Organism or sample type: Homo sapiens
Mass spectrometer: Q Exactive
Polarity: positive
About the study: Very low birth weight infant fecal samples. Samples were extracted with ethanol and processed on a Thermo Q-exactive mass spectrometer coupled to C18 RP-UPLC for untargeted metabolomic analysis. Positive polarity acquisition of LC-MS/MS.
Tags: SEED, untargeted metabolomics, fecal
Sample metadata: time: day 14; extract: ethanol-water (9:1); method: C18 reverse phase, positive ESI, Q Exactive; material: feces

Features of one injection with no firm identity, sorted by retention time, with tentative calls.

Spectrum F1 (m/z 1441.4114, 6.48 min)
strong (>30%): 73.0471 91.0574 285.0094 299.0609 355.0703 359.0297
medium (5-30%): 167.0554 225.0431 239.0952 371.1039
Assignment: Reads as siloxane background ion.

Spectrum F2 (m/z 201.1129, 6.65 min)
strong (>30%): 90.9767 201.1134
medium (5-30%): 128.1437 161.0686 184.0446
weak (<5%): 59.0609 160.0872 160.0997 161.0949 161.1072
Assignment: Ion formula probably C11H13N4+. This spectrum alone may not be enough to confirm it. Much of the strong signal is not assigned to this ion.

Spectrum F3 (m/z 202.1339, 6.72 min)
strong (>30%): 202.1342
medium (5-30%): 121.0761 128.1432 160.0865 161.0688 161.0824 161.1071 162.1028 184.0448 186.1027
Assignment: Ion formula probably C12H16N3+.
Peak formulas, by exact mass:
- 121.0761 C7H9N2+ (C5H7N lost)
- 160.0865 C9H10N3+ (C3H6 lost)
- 161.1071 C10H13N2+ (C2H3N lost)
- 162.1028 C9H12N3+ (C3H4 lost)
- 186.1027 C11H12N3+ (CH4 lost)
- 202.1342 C12H16N3+ precursor

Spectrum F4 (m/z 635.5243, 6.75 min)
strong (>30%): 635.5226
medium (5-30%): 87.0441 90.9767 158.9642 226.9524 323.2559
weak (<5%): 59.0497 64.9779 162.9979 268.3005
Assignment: Ion formula probably C39H71O6+. This scan alone may not settle the call.

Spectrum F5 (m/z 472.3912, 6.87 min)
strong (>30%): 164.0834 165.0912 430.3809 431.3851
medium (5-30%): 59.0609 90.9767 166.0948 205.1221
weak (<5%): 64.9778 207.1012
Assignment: Precursor loses C2H2O to 430.3809. Small ions: 59.0609 C2H7N2+. Formula candidates: C27H55NO3P+ (score 0.20, explains 57%).

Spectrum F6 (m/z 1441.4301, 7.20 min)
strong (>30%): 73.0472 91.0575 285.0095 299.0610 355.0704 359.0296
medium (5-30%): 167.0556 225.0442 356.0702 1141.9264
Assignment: Reads as siloxane background ion.

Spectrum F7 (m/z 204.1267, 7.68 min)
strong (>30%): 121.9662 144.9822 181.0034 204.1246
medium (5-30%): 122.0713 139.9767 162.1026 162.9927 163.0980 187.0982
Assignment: Unknown.

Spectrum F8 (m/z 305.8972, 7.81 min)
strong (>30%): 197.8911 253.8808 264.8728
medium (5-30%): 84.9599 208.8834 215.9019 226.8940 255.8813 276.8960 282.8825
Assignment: Reads as inorganic or metal-containing ion.

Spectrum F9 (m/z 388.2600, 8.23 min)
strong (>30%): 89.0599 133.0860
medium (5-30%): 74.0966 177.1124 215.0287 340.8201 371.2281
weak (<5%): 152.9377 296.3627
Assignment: Small ions: 89.0599 C4H9O2+, 74.0966 C4H12N+. Often a marker: 89.0599 (polyethylene glycol unit); isomers are possible. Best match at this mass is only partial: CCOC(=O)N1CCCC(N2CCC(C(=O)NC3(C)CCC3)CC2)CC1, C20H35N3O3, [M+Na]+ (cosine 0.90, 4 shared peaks).
